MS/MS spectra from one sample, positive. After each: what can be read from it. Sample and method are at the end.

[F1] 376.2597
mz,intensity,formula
376.2587,100,precursor
302.1839,13,C17H24N3O2+
292.2009,9,C16H26N3O2+
275.1745,8,C16H23N2O2+
256.9625,8,
341.2670,5,
358.2513,5,
293.1858,5,C16H25N2O3+
274.9786,4,
209.1264,4,
327.2246,4,
57.0722,3,
208.1445,3,C11H18N3O+
218.1277,2,C12H16N3O+
345.2214,2,
314.2614,2,
295.2170,2,C20H27N2+
219.1126,2,C12H15N2O2+
149.1325,1,C11H17+
88.1114,1,C5H14N+
171.0960,1,
302.2076,1,
What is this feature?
[M+H]+ of C21H33N3O3; best candidate, uncertain: CC(C)(C)C(=O)Nc1cc(NC(=O)C(C)(C)C)cc(NC(=O)C(C)(C)C)c1. Likely class: Benzene and substituted derivatives. (p = 0.67). It comes off at 65 s.
Structure candidates for C21H33N3O3 [M+H]+, most likely first: CC(C)(C)C(=O)Nc1cc(NC(=O)C(C)(C)C)cc(NC(=O)C(C)(C)C)c1, p=0.67; none of these, p=0.33

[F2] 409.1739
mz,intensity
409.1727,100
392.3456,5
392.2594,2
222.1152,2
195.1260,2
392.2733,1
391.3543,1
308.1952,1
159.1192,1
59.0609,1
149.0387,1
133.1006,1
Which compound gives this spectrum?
Fragments with one fitting formula: 133.1006 C10H13+, 59.0609 C2H7N2+. It comes off at 65 s.

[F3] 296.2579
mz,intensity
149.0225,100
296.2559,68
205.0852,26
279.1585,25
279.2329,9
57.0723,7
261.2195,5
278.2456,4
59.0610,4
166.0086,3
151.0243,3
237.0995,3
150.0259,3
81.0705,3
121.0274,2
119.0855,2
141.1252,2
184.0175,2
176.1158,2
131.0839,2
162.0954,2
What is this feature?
Tentative composition C18H34NO2+. The call may need more than this one scan. Much of the strong signal is not assigned to this ion. It comes off at 66 s.

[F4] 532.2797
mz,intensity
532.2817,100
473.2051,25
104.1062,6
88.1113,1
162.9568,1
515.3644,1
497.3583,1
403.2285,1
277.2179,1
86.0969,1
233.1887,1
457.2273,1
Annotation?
Mass differences fit C3H9N to 473.2051. Fragments with one fitting formula: 104.1062 C5H14NO+. It comes off at 70 s.

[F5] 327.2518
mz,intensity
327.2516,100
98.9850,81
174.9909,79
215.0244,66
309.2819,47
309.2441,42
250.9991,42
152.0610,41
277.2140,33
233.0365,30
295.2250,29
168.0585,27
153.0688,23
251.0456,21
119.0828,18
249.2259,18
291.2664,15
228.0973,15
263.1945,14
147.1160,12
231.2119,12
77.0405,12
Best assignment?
Tentative composition C19H35O4+. The call may need more than this one scan. It comes off at 74 s.

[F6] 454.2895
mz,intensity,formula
313.2737,100,C19H37O3+
454.2946,74,precursor
436.2818,17,C21H43NO6P+
282.2801,3,
393.2450,2,
257.2595,2,
Identity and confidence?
A weak lead: LPE 16:0, C21H44NO7P, [M+H]+. (p = 0.60). It comes off at 97 s.

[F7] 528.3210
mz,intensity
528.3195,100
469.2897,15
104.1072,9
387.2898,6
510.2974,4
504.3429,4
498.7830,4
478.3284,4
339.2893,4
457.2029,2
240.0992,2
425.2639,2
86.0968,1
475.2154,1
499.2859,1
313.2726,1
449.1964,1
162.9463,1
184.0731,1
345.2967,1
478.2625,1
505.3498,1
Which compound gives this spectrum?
Fragments with one fitting formula: 104.1072 C5H14NO+, 86.0968 C5H12N+. It comes off at 104 s.

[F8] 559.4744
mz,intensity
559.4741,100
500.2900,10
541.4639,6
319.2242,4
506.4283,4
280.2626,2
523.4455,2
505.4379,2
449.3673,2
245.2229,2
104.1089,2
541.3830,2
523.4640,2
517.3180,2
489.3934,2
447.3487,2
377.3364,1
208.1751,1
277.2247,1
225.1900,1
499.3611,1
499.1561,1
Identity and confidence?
Tentative composition C36H63O4+. A better scan would help confirm this. It comes off at 129 s.

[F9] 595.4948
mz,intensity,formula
595.4892,100,precursor
577.4807,69,C36H65O5+
559.4720,42,C36H63O4+
535.1866,25,
560.4742,20,
535.3025,13,
578.4861,11,
391.3580,9,C26H47O2+
405.3740,9,C27H49O2+
463.3786,8,C29H51O4+
317.1874,7,
316.1971,7,
475.3091,7,
435.3441,6,C27H47O4+
535.4473,6,
279.2333,6,C18H31O2+
453.1804,6,
553.1909,6,
317.1157,6,
542.4682,6,
185.1174,4,C10H17O3+
297.2516,4,
Best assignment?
C36H67O6+; most likely C36H66O6 as [M+H]+. No structure assigned. (p = 0.76). It comes off at 132 s.

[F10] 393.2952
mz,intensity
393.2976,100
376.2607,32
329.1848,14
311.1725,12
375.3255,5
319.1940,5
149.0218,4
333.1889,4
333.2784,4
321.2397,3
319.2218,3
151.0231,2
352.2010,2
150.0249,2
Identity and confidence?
Tentative composition C22H42NaO4+. Another ion of the same compound would help confirm this. It comes off at 134 s.

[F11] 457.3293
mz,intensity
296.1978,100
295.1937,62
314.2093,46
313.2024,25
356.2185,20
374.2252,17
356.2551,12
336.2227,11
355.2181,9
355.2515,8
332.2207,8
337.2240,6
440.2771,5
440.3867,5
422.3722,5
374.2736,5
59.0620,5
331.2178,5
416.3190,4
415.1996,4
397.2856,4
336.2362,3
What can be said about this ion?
Tentative composition C27H46NaO4+. Another ion of the same compound would help confirm this. It comes off at 135 s.

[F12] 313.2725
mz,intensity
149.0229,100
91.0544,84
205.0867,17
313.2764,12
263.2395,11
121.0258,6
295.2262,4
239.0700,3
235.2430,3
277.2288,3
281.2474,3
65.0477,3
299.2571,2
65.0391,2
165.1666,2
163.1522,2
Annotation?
Tentative composition C19H37O3+. May be an in-source fragment. It comes off at 142 s.

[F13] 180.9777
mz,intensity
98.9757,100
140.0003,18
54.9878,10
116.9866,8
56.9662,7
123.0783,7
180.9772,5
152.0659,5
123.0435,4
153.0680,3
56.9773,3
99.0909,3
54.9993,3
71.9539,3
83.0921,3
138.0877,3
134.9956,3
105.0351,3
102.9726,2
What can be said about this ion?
Reads as inorganic or metal-containing ion. (p = 0.80). It comes off at 174 s.

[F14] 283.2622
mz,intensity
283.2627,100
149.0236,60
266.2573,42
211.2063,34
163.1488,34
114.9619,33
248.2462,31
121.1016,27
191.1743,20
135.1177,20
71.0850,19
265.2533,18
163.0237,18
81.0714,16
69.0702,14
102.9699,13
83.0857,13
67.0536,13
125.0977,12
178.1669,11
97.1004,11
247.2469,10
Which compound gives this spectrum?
The ion is C18H35O2+. It comes off at 177 s.

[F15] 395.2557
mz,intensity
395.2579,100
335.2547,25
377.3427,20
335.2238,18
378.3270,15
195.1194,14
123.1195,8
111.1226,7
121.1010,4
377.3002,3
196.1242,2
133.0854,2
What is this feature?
The ion is C21H40KO4+. Another ion of the same compound would help confirm this. It comes off at 180 s.

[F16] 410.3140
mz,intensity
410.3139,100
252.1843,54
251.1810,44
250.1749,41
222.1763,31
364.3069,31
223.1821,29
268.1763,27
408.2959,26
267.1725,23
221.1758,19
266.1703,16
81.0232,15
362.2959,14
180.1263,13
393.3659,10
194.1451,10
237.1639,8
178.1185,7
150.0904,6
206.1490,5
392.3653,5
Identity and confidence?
Mass differences fit CH2O2 to 364.3069. It comes off at 186 s.

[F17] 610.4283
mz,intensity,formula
417.3700,100,C28H49O2+
434.3723,99,C28H50O3+•
151.0739,56,
557.3818,43,C34H53O6+
482.3659,28,C24H52NO8+
167.0704,18,C9H11O3+
433.3761,17,
593.4927,16,
168.0719,16,
593.3642,11,
417.3924,9,C25H53O4+
355.0680,7,
550.4202,7,
221.0903,6,
175.0765,4,
434.4006,3,
433.3629,3,
141.0174,3,
247.0928,2,
What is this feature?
Tentative composition C34H60NO8+. A better scan would help confirm this. (p = 0.84). It comes off at 186 s.

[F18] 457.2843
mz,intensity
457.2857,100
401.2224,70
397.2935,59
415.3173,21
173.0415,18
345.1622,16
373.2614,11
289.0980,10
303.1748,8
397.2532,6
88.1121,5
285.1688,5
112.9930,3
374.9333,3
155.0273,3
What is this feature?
Mass differences fit C4H8 to 401.2224. Fragments with one fitting formula: 88.1121 C5H14N+. It comes off at 227 s.

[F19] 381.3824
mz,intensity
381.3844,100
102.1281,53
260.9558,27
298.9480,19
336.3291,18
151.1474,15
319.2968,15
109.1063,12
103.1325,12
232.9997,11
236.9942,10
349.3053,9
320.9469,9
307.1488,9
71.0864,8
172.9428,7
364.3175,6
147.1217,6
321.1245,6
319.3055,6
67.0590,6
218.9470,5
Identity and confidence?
Fragments with one fitting formula: 151.1474 C11H19+, 102.1281 C6H16N+, 71.0864 C5H11+. It comes off at 231 s.

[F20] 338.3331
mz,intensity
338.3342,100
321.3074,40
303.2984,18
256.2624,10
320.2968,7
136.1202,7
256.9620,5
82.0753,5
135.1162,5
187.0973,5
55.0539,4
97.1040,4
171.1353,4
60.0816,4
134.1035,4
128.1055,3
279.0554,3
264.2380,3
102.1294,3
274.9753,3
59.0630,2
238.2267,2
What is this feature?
Mass differences fit NH3 to 321.3074. Fragments with one fitting formula: 135.1162 C10H15+, 60.0816 C3H10N+, 55.0539 C4H7+. It comes off at 234 s.

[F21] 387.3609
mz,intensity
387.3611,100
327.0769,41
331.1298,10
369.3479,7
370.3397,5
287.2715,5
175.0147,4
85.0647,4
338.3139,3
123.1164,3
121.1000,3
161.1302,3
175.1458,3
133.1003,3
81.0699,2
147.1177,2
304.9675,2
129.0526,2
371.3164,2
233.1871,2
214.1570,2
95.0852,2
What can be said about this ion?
Tentative composition C27H47O+. It comes off at 259 s.

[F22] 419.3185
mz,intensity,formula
419.3132,100,precursor
149.0222,67,C8H5O3+
358.9705,18,
71.0851,17,C5H11+
275.1629,15,C17H23O3+
293.1767,11,
127.1482,11,C9H19+
57.0719,10,
401.3364,6,
251.0472,6,
363.1753,6,
359.0807,6,
167.0336,5,C8H7O4+
235.1250,5,
85.1007,4,C6H13+
298.9351,4,
207.0987,3,
387.3353,3,
95.0887,3,
141.1124,3,
59.0615,2,
What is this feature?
Tentative composition C26H43O4+. A better scan would help confirm this. (p = 0.74). It comes off at 263 s.
Structure candidates for C26H42O4 [M+H]+, most likely first: Diisononyl phthalate, CC(C)CCCCCCOC(=O)c1ccccc1C(=O)OCCCCCCC(C)C, p=0.08; bis(4,6-dimethylheptyl) benzene-1,2-dicarboxylate, CC(C)CC(C)CCCOC(=O)c1ccccc1C(=O)OCCCC(C)CC(C)C, p=0.04; bis(4,5-dimethylheptyl) benzene-1,2-dicarboxylate, CCC(C)C(C)CCCOC(=O)c1ccccc1C(=O)OCCCC(C)C(C)CC, p=0.03; none of these, p=0.85

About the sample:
Species: Homo sapiens
Preparation in this study: Serum lipid extraction.
Clinical group: benign multiple sclerosis
Material: serum
Method: LC-QTOF positive mode
Study: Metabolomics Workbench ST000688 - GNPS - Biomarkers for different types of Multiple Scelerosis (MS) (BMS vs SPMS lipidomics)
